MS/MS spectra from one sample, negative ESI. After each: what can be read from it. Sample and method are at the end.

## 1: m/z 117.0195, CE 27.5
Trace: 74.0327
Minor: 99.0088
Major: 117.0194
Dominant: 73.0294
Likely Succinic acid, O=C(O)CCC(=O)O (C4H6O4, [M-H]-). (p = 0.73).
Peak formulas, by exact mass: 117.0194: C4H5O4- precursor; 99.0088: C4H3O3- loss of H2O; 73.0294: C3H5O2- loss of CO2
Ranked candidates for C4H6O4 [M-H]-: Succinic acid, O=C(O)CCC(=O)O 73%; none of these 27%

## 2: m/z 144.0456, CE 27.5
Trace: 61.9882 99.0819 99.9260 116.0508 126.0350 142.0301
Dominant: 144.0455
Ion formula C9H6NO-; adduct and structure open.

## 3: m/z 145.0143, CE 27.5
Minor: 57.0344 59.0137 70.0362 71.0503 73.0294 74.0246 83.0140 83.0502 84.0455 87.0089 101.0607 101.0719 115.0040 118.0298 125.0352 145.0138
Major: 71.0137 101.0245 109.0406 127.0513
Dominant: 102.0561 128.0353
Ion formula C5H5O5-; adduct and structure open. Some main peaks are unassigned, so the spectrum may be mixed.

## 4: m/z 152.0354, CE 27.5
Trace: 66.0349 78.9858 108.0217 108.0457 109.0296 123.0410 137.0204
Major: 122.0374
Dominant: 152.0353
Ion formula C7H6NO3-; adduct and structure open.

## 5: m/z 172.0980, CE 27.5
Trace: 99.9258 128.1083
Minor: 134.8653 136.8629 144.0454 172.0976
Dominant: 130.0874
[M-H]- of C8H15NO3; a weak lead is N-acetyl-l-leucine, CC(=O)NC(CC(C)C)C(=O)O or something close to it. Class: Carboxylic acids and derivatives. (p = 0.51).
Peak formulas, by exact mass: 172.0976: C8H14NO3- precursor; 130.0874: C6H12NO2- loss of C2H2O
Ranked candidates for C8H15NO3 [M-H]-: N-acetyl-l-leucine, CC(=O)NC(CC(C)C)C(=O)O 51%; N-Acetyl-allo-isoleucine, CCC(C)C(NC(C)=O)C(=O)O 19%; none of these 30%

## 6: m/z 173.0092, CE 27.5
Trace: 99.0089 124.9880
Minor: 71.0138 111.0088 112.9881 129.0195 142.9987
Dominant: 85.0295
Likely Aconitic acid, O=C(O)C=C(CC(=O)O)C(=O)O (C6H6O6, [M-H]-). (p = 0.85).
Peak formulas, by exact mass: 142.9987: C5H3O5- loss of CH2O; 129.0195: C5H5O4- loss of CO2; 112.9881: C4HO4- (*C(=CC(=O)O)C(=O)O); 111.0088: C5H3O3- loss of CH2O3; 85.0295: C4H5O2- loss of C2O4; 71.0138: C3H3O2- loss of C3H2O4
Ranked candidates for C6H6O6 [M-H]-: Aconitic acid, O=C(O)C=C(CC(=O)O)C(=O)O 85%; none of these 15%

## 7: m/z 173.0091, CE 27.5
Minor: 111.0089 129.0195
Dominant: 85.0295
Likely Aconitic acid, O=C(O)C=C(CC(=O)O)C(=O)O (C6H6O6, [M-H]-). (p = 0.88).
Peak formulas, by exact mass: 129.0195: C5H5O4- loss of CO2; 111.0089: C5H3O3- loss of CH2O3; 85.0295: C4H5O2- loss of C2O4
Ranked candidates for C6H6O6 [M-H]-: Aconitic acid, O=C(O)C=C(CC(=O)O)C(=O)O 88%; none of these 12%

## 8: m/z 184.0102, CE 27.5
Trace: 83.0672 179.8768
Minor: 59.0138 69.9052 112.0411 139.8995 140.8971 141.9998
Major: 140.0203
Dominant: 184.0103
Precursor loses C2H2O to 141.9998, CO2 to 140.0203.

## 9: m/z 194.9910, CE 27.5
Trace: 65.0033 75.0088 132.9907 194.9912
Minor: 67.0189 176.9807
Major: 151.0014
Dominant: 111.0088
Precursor loses CO2 to 151.0014. By mass alone: 111.0088 C5H3O3-.

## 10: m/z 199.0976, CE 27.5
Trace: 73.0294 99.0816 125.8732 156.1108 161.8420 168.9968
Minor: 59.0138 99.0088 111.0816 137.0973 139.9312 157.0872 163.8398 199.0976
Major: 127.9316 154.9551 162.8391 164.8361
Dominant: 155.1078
Ion formula C10H15O4-; adduct and structure open.

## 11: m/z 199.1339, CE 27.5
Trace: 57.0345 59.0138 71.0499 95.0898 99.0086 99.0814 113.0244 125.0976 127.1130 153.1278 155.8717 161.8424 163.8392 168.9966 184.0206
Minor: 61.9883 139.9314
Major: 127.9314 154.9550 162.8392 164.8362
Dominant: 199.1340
Ion formula C11H19O3-; adduct and structure open.

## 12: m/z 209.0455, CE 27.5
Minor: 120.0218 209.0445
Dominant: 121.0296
[M-H]- of C10H10O5; best candidate, uncertain: 4-[(2-hydroxyethoxy)carbonyl]benzoic acid, O=C(O)c1ccc(C(=O)OCCO)cc1. Class: Benzene and substituted derivatives. (p = 0.51).
Peak formulas, by exact mass: 209.0445: C10H9O5- precursor; 121.0296: C7H5O2- loss of C3H4O3
Ranked candidates for C10H10O5 [M-H]-: 4-[(2-hydroxyethoxy)carbonyl]benzoic acid, O=C(O)c1ccc(C(=O)OCCO)cc1 51%; none of these 49%

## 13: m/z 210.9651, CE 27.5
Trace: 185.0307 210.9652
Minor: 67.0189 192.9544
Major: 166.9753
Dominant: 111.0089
Precursor loses CO2 to 166.9753.

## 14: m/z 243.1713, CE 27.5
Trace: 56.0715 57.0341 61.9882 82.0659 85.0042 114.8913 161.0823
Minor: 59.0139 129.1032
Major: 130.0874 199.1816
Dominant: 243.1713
C12H23N2O3-; most likely C12H24N2O3 as [M-H]-. No structure assigned. (p = 0.98).
Peak formulas, by exact mass: 243.1713: C12H23N2O3- precursor; 199.1816: C11H23N2O- loss of CO2; 130.0874: C6H12NO2- loss of C6H11NO; 129.1032: C6H13N2O- loss of C6H10O2; 85.0042: C2HN2O2- loss of C10H22O; 59.0139: C2H3O2- loss of C10H20N2O
Ranked candidates for C12H24N2O3 [M-H]-: Leucylleucine, CC(C)CC(N)C(=O)NC(CC(C)C)C(=O)O 30%; H-Leu-Ile-OH, CCC(C)C(NC(=O)C(N)CC(C)C)C(=O)O 13%; H-Ile-Leu-OH, CCC(C)C(N)C(=O)NC(CC(C)C)C(=O)O 5%; Isoleucylisoleucine, CCC(C)C(N)C(=O)NC(C(=O)O)C(C)CC 4%; none of these 48%

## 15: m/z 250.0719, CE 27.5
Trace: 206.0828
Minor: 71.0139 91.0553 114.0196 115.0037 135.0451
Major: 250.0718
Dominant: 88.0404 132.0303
Likely Phenylacetylaspartic acid, O=C(O)CC(NC(=O)Cc1ccccc1)C(=O)O (C12H13NO5, [M-H]-). (p = 0.85).
Peak formulas, by exact mass: 250.0718: C12H12NO5- precursor; 135.0451: C8H7O2- loss of C4H5NO3; 132.0303: C4H6NO4- (*NC(CC(=O)O)C(=O)O); 115.0037: C4H3O4- (*C(CC(=O)O)C(=O)O); 114.0196: C4H4NO3- loss of C8H8O2; 91.0553: C7H7- (*Cc1ccccc1); 88.0404: C3H6NO2- loss of C9H6O3; 71.0139: C3H3O2- loss of C9H9NO3
Ranked candidates for C12H13NO5 [M-H]-: Phenylacetylaspartic acid, O=C(O)CC(NC(=O)Cc1ccccc1)C(=O)O 85%; none of these 15%

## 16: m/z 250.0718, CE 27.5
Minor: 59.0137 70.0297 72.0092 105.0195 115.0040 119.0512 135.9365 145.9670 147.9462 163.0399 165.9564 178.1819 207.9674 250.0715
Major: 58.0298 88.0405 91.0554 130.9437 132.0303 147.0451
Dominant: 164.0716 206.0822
[M-H]- of C12H13NO5; best candidate, uncertain: n-carboxyacetyl-d-phenylalanine, O=C(O)CC(=O)NC(Cc1ccccc1)C(=O)O. Class: Carboxylic acids and derivatives. (p = 0.67).
Peak formulas, by exact mass: 250.0715: C12H12NO5- precursor; 206.0822: C11H12NO3- loss of CO2; 164.0716: C9H10NO2- loss of C3H2O3; 163.0399: C9H7O3- loss of C3H5NO2; 147.0451: C9H7O2- loss of C3H5NO3; 132.0303: C4H6NO4- loss of C8H6O; 119.0512: C8H7O- loss of C4H5NO4; 115.0040: C4H3O4- loss of C8H9NO; 105.0195: C3H5O4- loss of C9H7NO; 91.0554: C7H7- loss of C5H5NO5; 88.0405: C3H6NO2- loss of C9H6O3; 72.0092: C2H2NO2- loss of C10H10O3; 70.0297: C3H4NO- loss of C9H8O4; 59.0137: C2H3O2- loss of C10H9NO3; 58.0298: C2H4NO- loss of C10H8O4
Ranked candidates for C12H13NO5 [M-H]-: n-carboxyacetyl-d-phenylalanine, O=C(O)CC(=O)NC(Cc1ccccc1)C(=O)O 67%; none of these 33%

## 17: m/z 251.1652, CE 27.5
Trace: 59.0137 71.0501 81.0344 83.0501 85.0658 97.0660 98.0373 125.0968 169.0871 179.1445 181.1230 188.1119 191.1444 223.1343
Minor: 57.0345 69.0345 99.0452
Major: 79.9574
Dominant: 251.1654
C15H23O3-; most likely C15H24O3 as [M-H]-. No structure assigned. (p = 0.94).
Peak formulas, by exact mass: 251.1654: C15H23O3- precursor; 223.1343: C13H19O3- loss of C2H4; 191.1444: C13H19O- loss of C2H4O2; 179.1445: C12H19O- loss of C3H4O2; 169.0871: C9H13O3- loss of C6H10; 125.0968: C8H13O- loss of C7H10O2; 99.0452: C5H7O2- loss of C10H16O; 85.0658: C5H9O- loss of C10H14O2; 71.0501: C4H7O- loss of C11H16O2; 69.0345: C4H5O- loss of C11H18O2; 59.0137: C2H3O2- loss of C13H20O; 57.0345: C3H5O- loss of C12H18O2

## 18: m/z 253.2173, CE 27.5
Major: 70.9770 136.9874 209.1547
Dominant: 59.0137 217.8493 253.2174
C16H29O2-; most likely C16H30O2 as [M-H]-. No structure assigned.

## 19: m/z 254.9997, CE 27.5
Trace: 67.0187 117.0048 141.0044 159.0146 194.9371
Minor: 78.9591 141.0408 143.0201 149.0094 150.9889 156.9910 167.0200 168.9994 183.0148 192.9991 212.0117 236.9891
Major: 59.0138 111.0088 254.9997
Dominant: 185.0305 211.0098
Precursor loses CO2 to 211.0098, C3H2O3 to 168.9994.

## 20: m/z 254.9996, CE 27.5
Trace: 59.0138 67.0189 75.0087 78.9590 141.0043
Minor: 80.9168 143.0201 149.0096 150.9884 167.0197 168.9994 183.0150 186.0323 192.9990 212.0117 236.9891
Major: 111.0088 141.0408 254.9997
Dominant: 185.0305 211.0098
Precursor loses CO2 to 211.0098, C3H2O3 to 168.9994.

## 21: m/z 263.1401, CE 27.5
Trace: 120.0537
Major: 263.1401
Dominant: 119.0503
C14H19N2O3-; most likely C14H20N2O3 as [M-H]-. No structure assigned. (p = 0.73).
Peak formulas, by exact mass: 263.1401: C14H19N2O3- precursor; 119.0503: C8H7O- loss of C6H12N2O2

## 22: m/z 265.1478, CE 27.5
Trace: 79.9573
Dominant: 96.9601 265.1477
[M-H]- of C12H26O4S; probably Dodecyl sulfate, CCCCCCCCCCCCOS(=O)(=O)O or a near isomer. Class: Organic sulfuric acids and derivatives. (p = 0.71).
Peak formulas, by exact mass: 265.1477: C12H25O4S- precursor; 96.9601: HO4S- loss of C12H24
Ranked candidates for C12H26O4S [M-H]-: Dodecyl sulfate, CCCCCCCCCCCCOS(=O)(=O)O 71%; none of these 29%

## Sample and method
Species named by the depositors: Sagittaria trifolia
Acquired on: Q Exactive
Project: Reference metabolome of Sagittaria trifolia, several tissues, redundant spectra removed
